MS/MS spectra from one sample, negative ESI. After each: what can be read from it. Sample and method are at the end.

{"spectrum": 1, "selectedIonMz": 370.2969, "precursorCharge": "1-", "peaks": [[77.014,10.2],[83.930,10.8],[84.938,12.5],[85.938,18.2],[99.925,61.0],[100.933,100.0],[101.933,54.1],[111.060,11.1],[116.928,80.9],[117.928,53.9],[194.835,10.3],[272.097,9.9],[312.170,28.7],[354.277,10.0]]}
Ion formula probably C21H40NO4-. A better scan would help confirm this. Some main peaks are unassigned, so the spectrum may be mixed. Eluted at 11.6 min. Energy setting: 35.

{"spectrum": 2, "selectedIonMz": 379.1564, "peaks": [[146.960,13.1],[174.955,35.2],[183.011,9.8,"C8H7O3S-"],[242.942,3.4],[311.167,100.0,"C17H27O3S-"]]}
Likely formula C17H28O3S ([M-H+HCOONa]-, ion C18H28NaO5S-). Likely class: Benzene and substituted derivatives. This ion alone may not settle the call. Confidence 0.89. Eluted at 11.9 min. Energy setting: 35.

{"spectrum": 3, "selectedIonMz": 582.5111, "precursorCharge": "1-", "peaks": [[237.221,16.9,"C16H29O-"],[254.248,6.6,"C16H32NO-"],[255.232,4.8,"C16H31O2-"],[263.237,5.5,"C18H31O-"],[280.263,29.7,"C18H34NO-"],[296.258,4.4,"C18H34NO2-"],[488.482,3.9],[504.477,3.4],[506.492,5.6,"C33H64NO2-"],[536.503,100.0,"C34H66NO3-"]]}
Likely the lipid Cer 34:1;O2 (C34H67NO3, [M+HCOO]-). Confidence 0.88. Eluted at 11.0 min. Energy setting: 35.

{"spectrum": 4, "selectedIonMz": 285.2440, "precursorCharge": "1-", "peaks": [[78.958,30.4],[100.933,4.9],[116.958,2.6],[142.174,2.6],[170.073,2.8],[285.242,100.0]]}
Ion formula probably C17H33O3-. Eluted at 11.4 min. Energy setting: 35.

{"spectrum": 5, "selectedIonMz": 351.2522, "precursorCharge": "1-", "peaks": [[283.263,100.0,"C18H35O2-"],[305.247,7.2],[351.250,33.9,"C19H36NaO4- precursor"]]}
Ion formula probably C19H36NaO4-. This ion alone may not settle the call. Confidence 0.90. Eluted at 11.0 min. Energy setting: 35.

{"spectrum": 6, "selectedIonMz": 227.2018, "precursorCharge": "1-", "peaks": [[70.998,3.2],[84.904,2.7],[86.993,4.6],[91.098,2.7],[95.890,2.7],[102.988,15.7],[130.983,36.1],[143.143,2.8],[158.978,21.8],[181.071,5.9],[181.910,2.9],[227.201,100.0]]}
Ion formula probably C14H27O2-. Possibly formed in the source. Eluted at 11.5 min. Energy setting: 35.

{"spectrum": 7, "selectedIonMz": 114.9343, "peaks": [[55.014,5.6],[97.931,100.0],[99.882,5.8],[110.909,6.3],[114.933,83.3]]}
Reads as inorganic or metal-containing ion. Confidence 0.65. Eluted at 11.3 min. Energy setting: 35.

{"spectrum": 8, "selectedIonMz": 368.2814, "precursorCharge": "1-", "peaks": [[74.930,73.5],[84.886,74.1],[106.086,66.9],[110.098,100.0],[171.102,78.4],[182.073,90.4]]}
Ion formula probably C21H38NO4-. Eluted at 11.1 min. Energy setting: 35.

{"spectrum": 9, "selectedIonMz": 518.2869, "precursorCharge": "1-", "peaks": [[50.033,3.2],[78.958,18.1,"O3P-"],[140.011,12.9],[152.995,3.5],[196.037,24.8],[253.253,16.5,"C17H33O-"],[389.244,3.5],[450.297,100.0,"C22H45NO6P-"],[518.285,4.1,"C23H46NNaO8P- precursor"]]}
Tentatively the lipid LPE O-17:1 (C22H46NO6P, [M-H+HCOONa]-). This ion alone may not settle the call. Confidence 0.51. Eluted at 11.8 min. Energy setting: 35.

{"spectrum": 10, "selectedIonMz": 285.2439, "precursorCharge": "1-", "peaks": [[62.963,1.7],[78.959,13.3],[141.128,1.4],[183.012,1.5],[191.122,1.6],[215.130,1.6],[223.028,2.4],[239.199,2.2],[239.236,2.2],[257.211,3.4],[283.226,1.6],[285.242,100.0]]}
Ion formula probably C17H33O3-. Eluted at 10.7 min. Energy setting: 35.

{"spectrum": 11, "selectedIonMz": 556.4961, "precursorCharge": "1-", "peaks": [[78.958,3.7],[224.068,8.3],[252.232,5.7,"C16H30NO-"],[281.247,100.0,"C18H33O2-"],[506.323,56.6],[510.487,17.9,"C32H64NO3-"]]}
Ion formula probably C33H66NO5-. Likely class: Sphingolipids. Confidence 0.85. The spectrum may be mixed. Eluted at 11.3 min. Energy setting: 35.

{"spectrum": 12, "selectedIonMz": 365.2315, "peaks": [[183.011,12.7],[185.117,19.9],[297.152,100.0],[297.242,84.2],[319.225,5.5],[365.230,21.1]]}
The ion is C19H34NaO5-. This ion alone may not settle the call. Eluted at 10.6 min. Energy setting: 35.

{"spectrum": 13, "selectedIonMz": 121.0293, "precursorCharge": "1-", "peaks": [[55.730,3.9],[57.317,4.0],[59.664,4.5],[60.418,5.1],[92.026,32.7,"C6H4O-•"],[121.029,100.0,"C7H5O2- precursor"]]}
Likely formula C7H6O2 ([M-H]-, ion C7H5O2-). A better scan would help confirm this. Confidence 0.71. Eluted at 12.0 min. Energy setting: 35.
Chance of each structure for C7H6O2 [M-H]-: 0.31 4-hydroxybenzaldehyde, O=Cc1ccc(O)cc1; 0.07 2-Hydroxybenzaldehyde, O=Cc1ccccc1O; 0.62 not listed

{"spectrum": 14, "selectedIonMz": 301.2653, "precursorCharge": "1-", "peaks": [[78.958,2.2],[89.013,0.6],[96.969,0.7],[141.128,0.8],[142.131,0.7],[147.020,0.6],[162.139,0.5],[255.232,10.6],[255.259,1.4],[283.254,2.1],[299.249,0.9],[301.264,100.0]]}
Mass differences fit CH2O2 to 255.259. Eluted at 10.9 min. Energy setting: 35.

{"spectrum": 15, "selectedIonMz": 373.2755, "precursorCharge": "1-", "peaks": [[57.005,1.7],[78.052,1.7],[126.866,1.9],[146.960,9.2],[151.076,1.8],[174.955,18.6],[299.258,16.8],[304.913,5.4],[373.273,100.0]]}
Ion formula probably C24H37O3-. Eluted at 11.6 min. Energy setting: 35.

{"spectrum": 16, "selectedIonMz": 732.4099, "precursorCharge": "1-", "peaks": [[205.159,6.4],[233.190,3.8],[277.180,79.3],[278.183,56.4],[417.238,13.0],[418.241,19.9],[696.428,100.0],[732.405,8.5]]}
Ion formula probably C40H60ClN2O8-. The selected precursor is its M+1 isotope peak. Confidence 0.75. Eluted at 11.2 min. Energy setting: 35.

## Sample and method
Sample origin: Homo sapiens
Mass spectrometer: Thermo Fusion Tribrid Orbitrap
Preparation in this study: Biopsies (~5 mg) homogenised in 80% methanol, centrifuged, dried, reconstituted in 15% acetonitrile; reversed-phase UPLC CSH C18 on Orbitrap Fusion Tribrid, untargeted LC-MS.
Clinical group: ulcerative colitis
Treatment: before FMT-AID
Material: colon biopsy
Sample metadata: factor: Pre-FMT; sample source: Biopsy
Data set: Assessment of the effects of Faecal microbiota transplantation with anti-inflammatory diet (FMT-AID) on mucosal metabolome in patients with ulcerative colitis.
